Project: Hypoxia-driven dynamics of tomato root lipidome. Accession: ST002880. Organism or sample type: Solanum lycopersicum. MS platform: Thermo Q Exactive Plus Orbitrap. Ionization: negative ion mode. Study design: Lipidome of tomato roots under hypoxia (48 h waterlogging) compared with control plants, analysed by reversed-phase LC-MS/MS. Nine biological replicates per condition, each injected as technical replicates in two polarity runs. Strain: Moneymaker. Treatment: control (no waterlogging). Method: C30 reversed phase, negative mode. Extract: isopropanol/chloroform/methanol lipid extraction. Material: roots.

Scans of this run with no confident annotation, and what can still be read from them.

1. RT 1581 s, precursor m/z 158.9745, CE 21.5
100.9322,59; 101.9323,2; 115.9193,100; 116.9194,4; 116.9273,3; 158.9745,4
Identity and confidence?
Likely inorganic or metal-containing ion. Estimated probability 0.80.

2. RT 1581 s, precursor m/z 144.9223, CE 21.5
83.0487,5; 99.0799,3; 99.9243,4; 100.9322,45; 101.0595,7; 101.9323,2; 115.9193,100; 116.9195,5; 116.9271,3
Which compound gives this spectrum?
Likely inorganic or metal-containing ion. Estimated probability 0.80.

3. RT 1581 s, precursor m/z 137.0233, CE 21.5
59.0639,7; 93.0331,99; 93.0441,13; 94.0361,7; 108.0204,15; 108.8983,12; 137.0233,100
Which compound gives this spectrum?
Neutral losses: CO2 to 93.0331. The spectrum may be mixed.

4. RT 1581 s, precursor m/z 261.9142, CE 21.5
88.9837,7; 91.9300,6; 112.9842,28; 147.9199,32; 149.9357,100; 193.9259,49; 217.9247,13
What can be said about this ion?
Likely inorganic or metal-containing ion. Estimated probability 0.80.

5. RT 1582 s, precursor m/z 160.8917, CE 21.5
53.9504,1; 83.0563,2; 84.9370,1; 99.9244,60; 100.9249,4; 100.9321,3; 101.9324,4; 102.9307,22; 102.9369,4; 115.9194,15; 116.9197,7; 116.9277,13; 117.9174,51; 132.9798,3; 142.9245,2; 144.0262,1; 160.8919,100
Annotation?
Likely inorganic or metal-containing ion. Estimated probability 0.80. The spectrum may be mixed.

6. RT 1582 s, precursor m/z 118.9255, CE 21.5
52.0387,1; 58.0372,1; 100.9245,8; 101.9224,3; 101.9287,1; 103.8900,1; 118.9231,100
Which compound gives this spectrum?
Likely inorganic or metal-containing ion. Estimated probability 0.80. The spectrum may be mixed.

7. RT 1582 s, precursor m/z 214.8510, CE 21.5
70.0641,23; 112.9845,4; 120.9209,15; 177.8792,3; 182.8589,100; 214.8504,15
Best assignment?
Likely inorganic or metal-containing ion. This scan alone may not settle the call. Estimated probability 0.78. The spectrum may be mixed.

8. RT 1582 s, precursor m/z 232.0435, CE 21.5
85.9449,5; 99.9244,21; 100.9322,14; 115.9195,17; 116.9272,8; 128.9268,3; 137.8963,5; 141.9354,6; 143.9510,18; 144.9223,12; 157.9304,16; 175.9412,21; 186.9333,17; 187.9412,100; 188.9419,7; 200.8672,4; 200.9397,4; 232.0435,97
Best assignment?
Likely inorganic or metal-containing ion. Estimated probability 0.80. The spectrum may be mixed.

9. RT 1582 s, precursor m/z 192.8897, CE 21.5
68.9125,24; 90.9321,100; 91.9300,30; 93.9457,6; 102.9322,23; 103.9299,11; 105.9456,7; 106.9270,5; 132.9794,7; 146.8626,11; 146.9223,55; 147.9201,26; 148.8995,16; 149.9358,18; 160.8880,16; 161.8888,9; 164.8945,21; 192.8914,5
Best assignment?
Likely inorganic or metal-containing ion. Estimated probability 0.80. The spectrum may be mixed.

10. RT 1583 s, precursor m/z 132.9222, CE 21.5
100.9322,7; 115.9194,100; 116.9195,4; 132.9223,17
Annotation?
Likely inorganic or metal-containing ion. This scan alone may not settle the call. Estimated probability 0.78.

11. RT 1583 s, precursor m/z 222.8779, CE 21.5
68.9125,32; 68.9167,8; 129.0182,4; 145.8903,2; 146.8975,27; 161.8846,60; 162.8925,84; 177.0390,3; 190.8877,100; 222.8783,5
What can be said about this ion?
Likely inorganic or metal-containing ion. Estimated probability 0.80.

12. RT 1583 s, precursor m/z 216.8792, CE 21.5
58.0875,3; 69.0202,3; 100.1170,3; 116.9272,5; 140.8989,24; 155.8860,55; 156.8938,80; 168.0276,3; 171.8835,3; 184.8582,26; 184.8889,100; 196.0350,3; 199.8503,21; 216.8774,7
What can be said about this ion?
Likely inorganic or metal-containing ion. Estimated probability 0.80.

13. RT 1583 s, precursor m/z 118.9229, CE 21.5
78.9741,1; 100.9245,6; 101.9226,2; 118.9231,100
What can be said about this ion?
Likely inorganic or metal-containing ion. This scan alone may not settle the call. Estimated probability 0.78. The spectrum may be mixed.

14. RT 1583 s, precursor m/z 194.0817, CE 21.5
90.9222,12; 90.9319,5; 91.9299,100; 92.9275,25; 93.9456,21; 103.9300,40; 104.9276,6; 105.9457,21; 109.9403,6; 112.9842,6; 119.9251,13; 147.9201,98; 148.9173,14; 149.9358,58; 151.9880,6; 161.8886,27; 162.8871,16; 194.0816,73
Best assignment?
Likely inorganic or metal-containing ion. Estimated probability 0.80. The spectrum may be mixed.

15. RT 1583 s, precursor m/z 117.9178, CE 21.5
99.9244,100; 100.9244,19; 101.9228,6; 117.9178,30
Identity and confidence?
Likely inorganic or metal-containing ion. This scan alone may not settle the call. Estimated probability 0.78. The spectrum may be mixed.

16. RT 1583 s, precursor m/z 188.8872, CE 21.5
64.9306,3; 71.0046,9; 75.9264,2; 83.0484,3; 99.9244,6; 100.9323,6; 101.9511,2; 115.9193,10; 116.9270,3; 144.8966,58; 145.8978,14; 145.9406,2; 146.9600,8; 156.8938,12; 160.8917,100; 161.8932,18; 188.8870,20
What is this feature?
Likely inorganic or metal-containing ion. Estimated probability 0.80.

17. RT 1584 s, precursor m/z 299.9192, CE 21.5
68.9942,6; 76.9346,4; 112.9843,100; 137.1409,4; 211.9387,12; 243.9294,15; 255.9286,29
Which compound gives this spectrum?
Likely inorganic or metal-containing ion. Estimated probability 0.80.

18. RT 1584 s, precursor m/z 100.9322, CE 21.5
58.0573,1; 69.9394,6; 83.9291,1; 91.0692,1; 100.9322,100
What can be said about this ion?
Likely inorganic or metal-containing ion. This scan alone may not settle the call. Estimated probability 0.78.

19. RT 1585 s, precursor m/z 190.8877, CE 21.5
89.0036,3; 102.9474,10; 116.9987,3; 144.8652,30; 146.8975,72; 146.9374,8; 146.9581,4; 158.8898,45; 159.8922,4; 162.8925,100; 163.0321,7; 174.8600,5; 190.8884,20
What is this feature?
Likely inorganic or metal-containing ion. Estimated probability 0.80.

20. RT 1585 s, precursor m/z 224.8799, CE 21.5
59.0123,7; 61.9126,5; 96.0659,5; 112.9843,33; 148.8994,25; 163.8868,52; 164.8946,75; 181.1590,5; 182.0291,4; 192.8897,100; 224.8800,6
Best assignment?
Likely inorganic or metal-containing ion. Estimated probability 0.80.

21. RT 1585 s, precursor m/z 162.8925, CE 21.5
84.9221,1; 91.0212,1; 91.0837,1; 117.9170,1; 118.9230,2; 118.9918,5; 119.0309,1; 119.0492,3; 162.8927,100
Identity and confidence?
Likely inorganic or metal-containing ion. This scan alone may not settle the call. Estimated probability 0.78.

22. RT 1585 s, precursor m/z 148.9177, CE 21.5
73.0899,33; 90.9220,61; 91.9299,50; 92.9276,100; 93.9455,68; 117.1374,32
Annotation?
Likely inorganic or metal-containing ion. Estimated probability 0.80.

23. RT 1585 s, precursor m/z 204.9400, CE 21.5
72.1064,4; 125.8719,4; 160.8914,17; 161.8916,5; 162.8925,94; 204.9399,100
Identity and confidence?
Likely inorganic or metal-containing ion. This scan alone may not settle the call. Estimated probability 0.78.

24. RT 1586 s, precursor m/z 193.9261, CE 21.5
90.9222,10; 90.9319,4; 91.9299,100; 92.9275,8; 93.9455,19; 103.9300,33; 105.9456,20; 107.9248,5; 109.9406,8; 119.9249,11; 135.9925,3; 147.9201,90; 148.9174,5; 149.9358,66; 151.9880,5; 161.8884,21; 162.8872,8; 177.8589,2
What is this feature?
Likely inorganic or metal-containing ion. Estimated probability 0.80.

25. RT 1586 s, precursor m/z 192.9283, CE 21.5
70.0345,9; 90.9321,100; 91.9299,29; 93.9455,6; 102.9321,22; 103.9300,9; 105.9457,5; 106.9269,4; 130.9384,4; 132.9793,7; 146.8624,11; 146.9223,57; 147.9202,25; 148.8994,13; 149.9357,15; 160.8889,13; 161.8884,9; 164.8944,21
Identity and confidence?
Likely inorganic or metal-containing ion. Estimated probability 0.80.
